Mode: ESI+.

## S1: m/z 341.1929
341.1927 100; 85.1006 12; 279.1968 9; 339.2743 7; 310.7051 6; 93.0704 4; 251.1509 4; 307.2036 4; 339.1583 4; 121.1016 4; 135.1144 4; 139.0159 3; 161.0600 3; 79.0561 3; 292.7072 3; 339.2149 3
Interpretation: Neutral losses: H2S to 307.2036. Fragments with one fitting formula: 121.1016 C9H13+, 93.0704 C7H9+, 85.1006 C6H13+. RT = 335 s

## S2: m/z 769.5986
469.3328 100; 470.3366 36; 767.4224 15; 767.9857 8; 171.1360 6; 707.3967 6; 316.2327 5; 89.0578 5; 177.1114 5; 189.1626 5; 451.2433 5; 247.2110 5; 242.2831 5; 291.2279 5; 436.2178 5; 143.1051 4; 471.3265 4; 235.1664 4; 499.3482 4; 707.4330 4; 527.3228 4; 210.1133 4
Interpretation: Best ion formula, uncertain: C48H81O7+. (p = 0.57). RT = 388 s.
Peaks: m/z 469.3328 C30H45O4+; m/z 189.1626 C14H21+

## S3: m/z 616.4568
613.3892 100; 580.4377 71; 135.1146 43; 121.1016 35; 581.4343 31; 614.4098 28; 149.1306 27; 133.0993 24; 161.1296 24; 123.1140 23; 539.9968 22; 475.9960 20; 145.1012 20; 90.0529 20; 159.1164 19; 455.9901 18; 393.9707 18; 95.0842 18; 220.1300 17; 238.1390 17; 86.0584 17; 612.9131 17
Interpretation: Best ion formula, uncertain: C37H62NO6+. Much of the strong signal is not assigned to this ion. RT = 420 s

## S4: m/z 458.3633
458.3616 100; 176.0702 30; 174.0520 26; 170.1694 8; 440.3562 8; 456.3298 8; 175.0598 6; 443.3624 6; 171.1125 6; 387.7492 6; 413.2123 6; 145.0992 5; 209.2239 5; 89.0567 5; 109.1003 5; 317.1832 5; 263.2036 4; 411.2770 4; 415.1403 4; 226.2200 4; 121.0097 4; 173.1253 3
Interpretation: Best ion formula, uncertain: C29H48NO3+. RT = 553 s

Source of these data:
Source: Homo sapiens
Mass spectrometer: maXis impact HD
Extract: 90% ethanol-water
Material: stool (fecal swab)
Method: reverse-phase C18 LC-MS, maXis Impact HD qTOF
Study: American Gut Phase 1 - Metabolomics
